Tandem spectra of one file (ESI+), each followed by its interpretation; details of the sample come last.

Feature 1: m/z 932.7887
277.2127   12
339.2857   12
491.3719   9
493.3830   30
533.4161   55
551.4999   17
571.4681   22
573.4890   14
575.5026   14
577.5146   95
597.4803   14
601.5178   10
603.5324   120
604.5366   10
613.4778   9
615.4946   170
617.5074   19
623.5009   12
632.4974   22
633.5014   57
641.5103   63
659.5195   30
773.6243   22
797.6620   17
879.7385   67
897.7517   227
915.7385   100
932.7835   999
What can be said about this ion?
Losses from the precursor: H2O + NH3 to 897.7517. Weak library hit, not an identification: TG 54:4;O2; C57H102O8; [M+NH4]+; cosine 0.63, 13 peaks. Elutes at 8.9 min.

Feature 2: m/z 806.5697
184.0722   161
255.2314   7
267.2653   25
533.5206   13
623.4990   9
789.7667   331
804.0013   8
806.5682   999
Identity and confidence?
Tentative composition C46H81NO8P+. Elutes at 10.9 min.

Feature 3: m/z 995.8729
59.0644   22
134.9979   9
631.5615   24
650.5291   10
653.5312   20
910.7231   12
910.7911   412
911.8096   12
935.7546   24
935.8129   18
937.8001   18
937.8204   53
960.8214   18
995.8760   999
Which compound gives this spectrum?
The ion is C63H115N2O6+. This ion alone may not settle the call. Elutes at 10.8 min.

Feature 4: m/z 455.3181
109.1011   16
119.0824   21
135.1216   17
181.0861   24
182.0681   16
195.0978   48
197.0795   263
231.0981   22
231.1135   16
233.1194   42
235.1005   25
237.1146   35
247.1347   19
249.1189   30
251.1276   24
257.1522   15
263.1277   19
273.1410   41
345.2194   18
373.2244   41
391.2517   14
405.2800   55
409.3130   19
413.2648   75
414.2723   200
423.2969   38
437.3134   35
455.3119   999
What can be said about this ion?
By mass alone: 109.1011 C8H13+. Elutes at 8.8 min.

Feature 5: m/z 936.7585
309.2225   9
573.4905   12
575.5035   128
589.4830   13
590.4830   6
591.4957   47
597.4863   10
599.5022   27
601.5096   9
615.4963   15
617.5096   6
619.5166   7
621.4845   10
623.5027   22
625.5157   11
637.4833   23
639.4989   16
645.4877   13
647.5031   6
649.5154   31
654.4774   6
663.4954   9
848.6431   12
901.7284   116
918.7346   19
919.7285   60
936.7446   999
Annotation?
Tentative composition C57H103NNaO7+. This ion alone may not settle the call. Confidence 0.88. Elutes at 9.0 min.

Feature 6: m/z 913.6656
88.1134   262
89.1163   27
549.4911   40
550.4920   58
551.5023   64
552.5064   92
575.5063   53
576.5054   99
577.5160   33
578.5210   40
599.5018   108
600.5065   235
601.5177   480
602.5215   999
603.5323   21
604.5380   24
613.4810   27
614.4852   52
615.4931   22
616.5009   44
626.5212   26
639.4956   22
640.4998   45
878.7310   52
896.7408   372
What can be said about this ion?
Tentative composition C57H94KO6+. Elutes at 9.7 min.

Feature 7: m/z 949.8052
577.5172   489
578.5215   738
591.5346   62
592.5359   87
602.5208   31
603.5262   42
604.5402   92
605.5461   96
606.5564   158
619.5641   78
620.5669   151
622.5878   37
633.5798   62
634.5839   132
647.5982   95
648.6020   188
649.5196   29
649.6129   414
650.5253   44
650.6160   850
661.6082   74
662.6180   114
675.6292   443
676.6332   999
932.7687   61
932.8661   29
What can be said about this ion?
Tentative composition C61H106NO6+. Elutes at 11.3 min.

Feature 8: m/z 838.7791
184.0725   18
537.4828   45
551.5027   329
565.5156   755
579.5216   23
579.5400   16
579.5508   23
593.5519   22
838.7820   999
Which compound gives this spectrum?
Tentative composition C52H104NO6+. A better scan would help confirm this. Elutes at 10.7 min.

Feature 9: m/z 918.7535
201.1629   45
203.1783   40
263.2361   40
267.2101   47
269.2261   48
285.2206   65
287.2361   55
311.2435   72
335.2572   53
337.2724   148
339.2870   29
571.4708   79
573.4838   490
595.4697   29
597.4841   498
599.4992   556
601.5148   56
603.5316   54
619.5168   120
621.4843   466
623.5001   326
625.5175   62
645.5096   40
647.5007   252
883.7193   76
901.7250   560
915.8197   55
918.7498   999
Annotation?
Losses from the precursor: H2O + NH3 to 883.7193. The ion is C59H100NO6+. A better scan would help confirm this. Elutes at 9.8 min.

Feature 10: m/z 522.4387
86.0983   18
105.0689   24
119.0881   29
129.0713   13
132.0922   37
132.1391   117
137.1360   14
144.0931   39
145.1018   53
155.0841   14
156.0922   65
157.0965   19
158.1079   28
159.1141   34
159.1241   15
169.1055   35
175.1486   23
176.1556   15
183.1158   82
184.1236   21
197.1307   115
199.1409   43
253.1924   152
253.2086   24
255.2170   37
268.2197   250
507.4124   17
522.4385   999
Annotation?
By mass alone: 159.1241 C6H15N4O+, 145.1018 C11H13+, 132.1391 C7H18NO+. Elutes at 8.6 min.

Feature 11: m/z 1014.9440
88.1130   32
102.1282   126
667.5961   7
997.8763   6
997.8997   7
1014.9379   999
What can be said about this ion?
By mass alone: 102.1282 C6H16N+, 88.1130 C5H14N+. Elutes at 10.9 min.

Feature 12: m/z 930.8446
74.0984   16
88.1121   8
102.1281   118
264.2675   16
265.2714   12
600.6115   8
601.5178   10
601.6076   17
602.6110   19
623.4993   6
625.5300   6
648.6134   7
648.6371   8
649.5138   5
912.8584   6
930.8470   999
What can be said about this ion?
By mass alone: 102.1281 C6H16N+, 88.1121 C5H14N+. Elutes at 10.2 min.

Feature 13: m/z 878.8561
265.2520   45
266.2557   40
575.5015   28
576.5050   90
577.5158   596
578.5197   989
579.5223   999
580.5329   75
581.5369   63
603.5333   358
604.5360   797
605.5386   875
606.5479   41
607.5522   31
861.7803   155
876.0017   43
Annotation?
Assigned ions: 580.5329 C36H70NO4+, 265.2520 C18H33O+. Tentative composition C56H112NO5+. Some main peaks are unassigned, so the spectrum may be mixed. Elutes at 10.6 min.

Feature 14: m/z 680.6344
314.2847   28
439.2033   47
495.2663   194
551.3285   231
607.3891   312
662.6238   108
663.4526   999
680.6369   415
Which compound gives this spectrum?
Losses from the precursor: H2O to 662.6238. Tentative composition C43H84NO4+. The selected precursor is its M+2 isotope peak. Elutes at 9.0 min.

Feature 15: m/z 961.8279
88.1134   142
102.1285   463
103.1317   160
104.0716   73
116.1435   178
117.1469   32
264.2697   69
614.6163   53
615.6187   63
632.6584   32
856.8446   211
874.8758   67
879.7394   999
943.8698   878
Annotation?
By mass alone: 116.1435 C7H18N+, 104.0716 C4H10NO2+, 102.1285 C6H16N+. Elutes at 10.4 min.

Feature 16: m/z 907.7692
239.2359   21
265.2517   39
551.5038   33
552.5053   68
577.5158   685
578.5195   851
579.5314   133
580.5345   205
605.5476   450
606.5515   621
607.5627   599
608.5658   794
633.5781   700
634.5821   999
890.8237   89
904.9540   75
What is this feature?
The ion is C57H104NaO6+. This ion alone may not settle the call. Elutes at 11.0 min.

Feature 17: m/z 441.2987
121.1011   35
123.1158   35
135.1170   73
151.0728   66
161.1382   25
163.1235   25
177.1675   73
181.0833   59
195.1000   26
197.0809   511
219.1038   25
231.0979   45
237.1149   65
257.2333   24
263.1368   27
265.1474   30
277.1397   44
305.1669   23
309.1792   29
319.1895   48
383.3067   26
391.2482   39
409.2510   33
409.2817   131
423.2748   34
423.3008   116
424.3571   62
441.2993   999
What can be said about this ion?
By mass alone: 135.1170 C10H15+, 121.1011 C9H13+. Elutes at 8.8 min.

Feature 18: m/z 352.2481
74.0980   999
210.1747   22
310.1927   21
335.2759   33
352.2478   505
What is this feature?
Tentative composition C20H34NO4+. This spectrum alone may not be enough to confirm it. Elutes at 9.0 min.

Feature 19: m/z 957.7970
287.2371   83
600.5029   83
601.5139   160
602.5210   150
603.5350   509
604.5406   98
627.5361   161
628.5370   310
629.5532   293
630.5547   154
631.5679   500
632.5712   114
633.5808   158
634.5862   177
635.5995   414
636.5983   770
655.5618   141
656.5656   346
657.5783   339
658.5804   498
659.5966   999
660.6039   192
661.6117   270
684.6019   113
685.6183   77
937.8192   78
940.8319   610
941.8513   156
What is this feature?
Assigned ions: 660.6039 C39H83NO4P+, 631.5679 C41H75O4+, 603.5350 C39H71O4+. Likely the lipid PE 50:2 (C55H106NO8P, [M+NH4]+). Confidence 0.76. Elutes at 11.0 min.

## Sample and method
Study design: Untargeted lipidomics compares hepatic lipid profiles of wild type and knockout mice fed a high fat diet for 10 weeks. Each sample pooled liver tissue from three mice of the same group.
Sample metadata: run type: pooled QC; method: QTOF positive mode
Data set: Metabolomics Workbench ST000683 - GNPS - Untargeted Lipidomics for hepatic lipid profile wild type versus knockout
Keywords: Metabolomics Workbench, ST000683, MS analysis
Repository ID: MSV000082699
